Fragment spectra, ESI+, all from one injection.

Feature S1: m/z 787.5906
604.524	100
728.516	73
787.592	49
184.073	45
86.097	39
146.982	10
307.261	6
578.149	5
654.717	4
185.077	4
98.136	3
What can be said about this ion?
Precursor loses C3H9N to 728.516. By mass alone: 86.097 C5H12N+. No formula scored well. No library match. Elutes at 7.4 min.

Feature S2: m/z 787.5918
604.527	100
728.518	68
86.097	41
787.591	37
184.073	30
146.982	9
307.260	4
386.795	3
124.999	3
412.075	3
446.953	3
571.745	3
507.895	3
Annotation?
Precursor loses C3H9N to 728.518. By mass alone: 86.097 C5H12N+. No formula scored well. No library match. Elutes at 7.1 min.

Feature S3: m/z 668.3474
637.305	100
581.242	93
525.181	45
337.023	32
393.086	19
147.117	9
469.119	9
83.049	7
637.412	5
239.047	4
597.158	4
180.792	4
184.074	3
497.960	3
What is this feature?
Precursor loses CH5N to 637.305. By mass alone: 147.117 C11H15+. No formula scored well. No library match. Elutes at 7.4 min.

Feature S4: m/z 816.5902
757.514	100	C43H75NaO7P+ (C3H9N lost)
146.982	75	C2H5NaO4P+
86.097	62	C5H12N+
184.073	42
633.524	41
816.592	38	precursor
85.101	23	C6H13+
611.541	11
124.999	5
196.899	5
230.158	4
473.712	4
81.070	4
123.105	4
Best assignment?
Tentative composition C46H84NNaO7P+. Elutes at 7.5 min.

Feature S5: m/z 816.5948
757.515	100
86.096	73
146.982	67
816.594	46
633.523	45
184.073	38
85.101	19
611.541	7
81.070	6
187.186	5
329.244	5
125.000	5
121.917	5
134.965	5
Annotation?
By mass alone: 86.096 C5H12N+, 85.101 C6H13+, 81.070 C6H9+. No formula scored well. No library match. Elutes at 7.5 min.

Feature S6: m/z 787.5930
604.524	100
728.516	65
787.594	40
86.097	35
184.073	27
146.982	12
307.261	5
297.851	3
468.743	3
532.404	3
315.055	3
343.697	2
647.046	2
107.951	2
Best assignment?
Precursor loses C3H9N to 728.516. By mass alone: 86.097 C5H12N+. No formula scored well. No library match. Elutes at 7.4 min.

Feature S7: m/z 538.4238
104.107	100	C5H14NO+
538.424	29	precursor
184.074	15	C5H15NO4P+
86.097	9	C5H12N+
125.000	5	C2H6O4P+
What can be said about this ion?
Likely formula C28H60NO6P ([M+H]+, ion C28H61NO6P+). Elutes at 6.8 min.

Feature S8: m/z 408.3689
195.123	100	C8H19O5+
89.060	78
133.086	44
177.112	10
151.097	8	C6H15O4+
107.070	7	C4H11O3+
85.101	3
376.333	3
87.044	3
362.318	3
Annotation?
[M+NH4]+ of C22H46O5; a weak lead is 2-[2-[2-(2-tetradecoxyethoxy)ethoxy]ethoxy]ethanol, CCCCCCCCCCCCCCOCCOCCOCCOCCO or something close to it. Class: Organooxygen compounds. Elutes at 6.8 min.
Possible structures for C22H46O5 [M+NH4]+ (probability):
2-[2-[2-(2-tetradecoxyethoxy)ethoxy]ethoxy]ethanol, CCCCCCCCCCCCCCOCCOCCOCCOCCO (0.64)
not listed (0.36)

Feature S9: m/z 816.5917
757.515	100	C43H75NaO7P+ (C3H9N lost)
146.982	62	C2H5NaO4P+
86.096	57	C5H12N+
816.591	48	precursor
633.524	48
184.073	34
85.101	19	C6H13+
168.846	7
350.074	6
93.105	5
99.862	5
103.862	5
Annotation?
Tentative composition C46H84NNaO7P+. Elutes at 7.2 min.

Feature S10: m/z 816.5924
757.513	100	C43H75NaO7P+ (C3H9N lost)
146.982	67	C2H5NaO4P+
86.097	51	C5H12N+
816.594	49	precursor
633.528	36	C43H69O3+
184.074	31
85.101	16	C6H13+
611.534	8
366.001	7
193.043	5
76.959	4
What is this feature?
Tentative composition C46H84NNaO7P+. A better scan would help confirm this. Elutes at 7.5 min.

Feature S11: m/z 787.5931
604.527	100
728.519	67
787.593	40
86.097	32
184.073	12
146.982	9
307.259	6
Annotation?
Precursor loses C3H9N to 728.519. By mass alone: 86.097 C5H12N+. No formula scored well. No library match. Elutes at 7.6 min.

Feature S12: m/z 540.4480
89.060	100
133.086	82
327.202	46	C14H31O8+
177.112	21
239.150	5	C10H23O6+
221.138	3
283.175	3
87.044	3
540.450	3	precursor
104.107	2
What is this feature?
[M+NH4]+ of C28H58O8; a weak lead is CCCCCCCCCCCCCCOCCOCCOCCOCCOCCOCCOCCO or something close to it. Class: Organooxygen compounds. Elutes at 6.6 min.
Possible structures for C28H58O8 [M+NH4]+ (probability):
CCCCCCCCCCCCCCOCCOCCOCCOCCOCCOCCOCCO (0.60)
not listed (0.40)

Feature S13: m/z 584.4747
89.060	100	C4H9O2+
133.086	71	C6H13O3+
371.227	33	C16H35O9+
177.112	26	C8H17O4+
85.101	12	C6H13+
87.044	7	C4H7O2+
117.091	6	C6H13O2+
525.329	4
283.176	4
221.138	3
584.471	3	precursor
340.198	3
178.914	2
292.292	2
What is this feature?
[M+NH4]+ of C30H62O9; a weak lead is CCCCCCCCCCCCCCOCCOCCOCCOCCOCCOCCOCCOCCO or something close to it. Class: Organooxygen compounds. Elutes at 6.6 min.
Possible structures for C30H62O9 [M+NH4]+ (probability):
CCCCCCCCCCCCCCOCCOCCOCCOCCOCCOCCOCCOCCO (0.63)
not listed (0.37)

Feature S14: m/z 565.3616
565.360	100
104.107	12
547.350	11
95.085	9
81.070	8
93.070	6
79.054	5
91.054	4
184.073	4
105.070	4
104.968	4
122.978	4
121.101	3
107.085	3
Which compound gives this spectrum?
Precursor loses H2O to 547.350. By mass alone: 121.101 C9H13+, 107.085 C8H11+, 105.070 C8H9+, 104.107 C5H14NO+, 95.085 C7H11+, 93.070 C7H9+, 91.054 C7H7+, 81.070 C6H9+, 79.054 C6H7+. Commonly read as 104.107 (choline), 91.054 (benzyl or tropylium), though other structures fit. No formula scored well. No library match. Elutes at 7.1 min.

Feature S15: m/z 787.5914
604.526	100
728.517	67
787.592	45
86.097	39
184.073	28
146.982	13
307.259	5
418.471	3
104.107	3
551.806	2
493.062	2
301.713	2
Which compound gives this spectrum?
Precursor loses C3H9N to 728.517. By mass alone: 86.097 C5H12N+. No formula scored well. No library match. Elutes at 7.2 min.

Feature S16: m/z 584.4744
89.060	100	C4H9O2+
133.086	67	C6H13O3+
371.228	33	C16H35O9+
177.112	25	C8H17O4+
283.175	5	C12H27O7+
221.138	4	C10H21O5+
87.044	4	C4H7O2+
327.201	4
131.070	3
365.731	2
What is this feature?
[M+NH4]+ of C30H62O9; a weak lead is CCCCCCCCCCCCCCOCCOCCOCCOCCOCCOCCOCCOCCO or something close to it. Class: Organooxygen compounds. Elutes at 6.7 min.
Possible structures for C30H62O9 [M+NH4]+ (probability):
CCCCCCCCCCCCCCOCCOCCOCCOCCOCCOCCOCCOCCO (0.63)
not listed (0.37)

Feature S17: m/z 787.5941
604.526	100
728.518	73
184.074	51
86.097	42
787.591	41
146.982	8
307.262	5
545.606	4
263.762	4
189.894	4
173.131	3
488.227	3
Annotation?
Precursor loses C3H9N to 728.518. By mass alone: 86.097 C5H12N+. No formula scored well. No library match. Elutes at 7.1 min.

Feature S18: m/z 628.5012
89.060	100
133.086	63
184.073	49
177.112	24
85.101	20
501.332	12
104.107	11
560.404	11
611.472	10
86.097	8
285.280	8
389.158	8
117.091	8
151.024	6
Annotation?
By mass alone: 117.091 C6H13O2+, 104.107 C5H14NO+, 89.060 C4H9O2+, 86.097 C5H12N+, 85.101 C6H13+. Commonly read as 89.060 (polyethylene glycol unit), though other structures fit. No formula scored well. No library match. Elutes at 6.7 min.

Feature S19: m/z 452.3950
89.060	100
239.149	84	C10H23O6+
133.086	76
177.112	11
151.096	6	C6H15O4+
195.123	4	C8H19O5+
107.070	3
87.044	2
Best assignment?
[M+NH4]+ of C24H50O6; probably CCCCCCCCCCCCCCOCCOCCOCCOCCOCCO or a near isomer. Class: Organooxygen compounds. Elutes at 6.7 min.
Possible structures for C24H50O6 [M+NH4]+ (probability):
CCCCCCCCCCCCCCOCCOCCOCCOCCOCCO (0.75)
not listed (0.25)

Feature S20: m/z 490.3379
163.075	100	C10H11O2+
265.143	96	C15H21O4+
209.081	50	C11H13O4+
311.222	40	C18H31O4+
339.216	36
191.070	36	C11H11O3+
181.086	31	C10H13O3+
237.148	30	C14H21O3+
135.080	27	C9H11O+
223.096	21	C12H15O4+
399.238	16
255.160	14	C14H23O4+
371.243	11	C20H35O6+
255.087	11	C12H15O6+
Best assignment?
Tentative composition C25H48NO8+. This ion alone may not settle the call. Elutes at 6.9 min.

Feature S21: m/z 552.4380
104.107	100	C5H14NO+
552.439	23	precursor
184.073	16	C5H15NO4P+
86.097	10	C5H12N+
125.000	6	C2H6O4P+
Best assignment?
Tentatively the lipid LPC O-21:0 (C29H62NO6P, [M+H]+). Elutes at 7.3 min.

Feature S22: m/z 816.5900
757.514	100	C43H75NaO7P+ (C3H9N lost)
146.982	62	C2H5NaO4P+
86.096	51	C5H12N+
816.592	44	precursor
184.073	39
633.522	37
85.101	18	C6H13+
611.539	9
321.977	7
378.269	6
144.888	5
113.025	5
110.858	5
113.061	4
Best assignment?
Tentative composition C46H84NNaO7P+. Elutes at 7.4 min.

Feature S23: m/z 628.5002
89.060	100	C4H9O2+
133.086	75	C6H13O3+
415.253	33	C18H39O10+
177.112	22	C8H17O4+
151.023	13	C4H7O6+
87.045	6	C4H7O2+
184.073	5
221.138	5	C10H21O5+
406.914	4
352.407	3
275.321	3
509.940	3
161.171	3
117.970	3
Annotation?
[M+NH4]+ of C32H66O10; a weak lead is CCCCCCCCCCCCCCOCCOCCOCCOCCOCCOCCOCCOCCOCCO or something close to it. Class: Organooxygen compounds. Elutes at 6.6 min.
Possible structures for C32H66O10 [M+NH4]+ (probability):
CCCCCCCCCCCCCCOCCOCCOCCOCCOCCOCCOCCOCCOCCO (0.65)
not listed (0.35)

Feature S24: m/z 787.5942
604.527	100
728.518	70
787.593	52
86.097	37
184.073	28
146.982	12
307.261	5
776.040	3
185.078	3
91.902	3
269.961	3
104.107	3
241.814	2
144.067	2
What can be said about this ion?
Precursor loses C3H9N to 728.518. By mass alone: 86.097 C5H12N+. No formula scored well. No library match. Elutes at 7.5 min.

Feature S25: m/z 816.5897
757.515	100	C43H75NaO7P+ (C3H9N lost)
146.982	66	C2H5NaO4P+
86.096	57	C5H12N+
633.525	44
816.589	36	precursor
184.073	36
85.101	28	C6H13+
611.538	8
119.085	5	C9H11+
299.345	4
644.762	4
121.102	4	C9H13+
655.577	4
246.948	4
What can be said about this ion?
Tentative composition C46H84NNaO7P+. Elutes at 7.6 min.

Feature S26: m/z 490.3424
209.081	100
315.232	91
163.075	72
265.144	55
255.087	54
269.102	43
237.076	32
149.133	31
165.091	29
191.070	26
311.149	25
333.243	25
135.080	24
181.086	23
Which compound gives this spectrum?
By mass alone: 149.133 C11H17+. No formula scored well. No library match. Elutes at 6.8 min.

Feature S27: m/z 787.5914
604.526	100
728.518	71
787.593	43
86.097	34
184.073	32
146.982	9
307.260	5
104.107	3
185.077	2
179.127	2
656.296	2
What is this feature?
Precursor loses C3H9N to 728.518. By mass alone: 86.097 C5H12N+. No formula scored well. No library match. Elutes at 7.5 min.

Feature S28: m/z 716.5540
89.060	100	C4H9O2+
133.086	53	C6H13O3+
177.112	21	C8H17O4+
184.074	19	C9H12O4+•
85.101	14	C6H13+
117.091	12	C6H13O2+
87.044	9	C4H7O2+
97.101	6	C7H13+
221.138	5	C10H21O5+
285.279	5	C18H37O2+
141.164	4	C10H21+
185.077	4
329.306	4	C20H41O3+
86.097	4
Identity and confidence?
Likely formula C36H74O12 ([M+NH4]+, ion C36H78NO12+). Class: Organooxygen compounds. Elutes at 6.6 min.
Possible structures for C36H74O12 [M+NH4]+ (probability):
CCCCCCCCCCCCCCOCCOCCOCCOCCOCCOCCOCCOCCOCCOCCOCCO (0.46)
not listed (0.54)

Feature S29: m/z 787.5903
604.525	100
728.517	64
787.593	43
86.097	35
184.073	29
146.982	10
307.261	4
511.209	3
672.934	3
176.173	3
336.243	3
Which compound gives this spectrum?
Precursor loses C3H9N to 728.517. By mass alone: 86.097 C5H12N+. No formula scored well. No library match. Elutes at 7.4 min.

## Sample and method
Sample origin: Tunicata
Mass spectrometer: Q Exactive
Preparation in this study: Frozen tunicate tissue extracted with dichloromethane-methanol (2:1); reverse phase C18 LC, ESI positive, Q Exactive.
Study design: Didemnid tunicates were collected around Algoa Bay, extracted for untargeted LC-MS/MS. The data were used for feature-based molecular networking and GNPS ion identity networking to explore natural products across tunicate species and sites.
This injection: material: tunicate tissue; method: C18 reverse phase, ESI positive, Q Exactive; strain: Didemnum sp - Black and cream patch; extract: dichloromethane-methanol (2:1)
Dataset: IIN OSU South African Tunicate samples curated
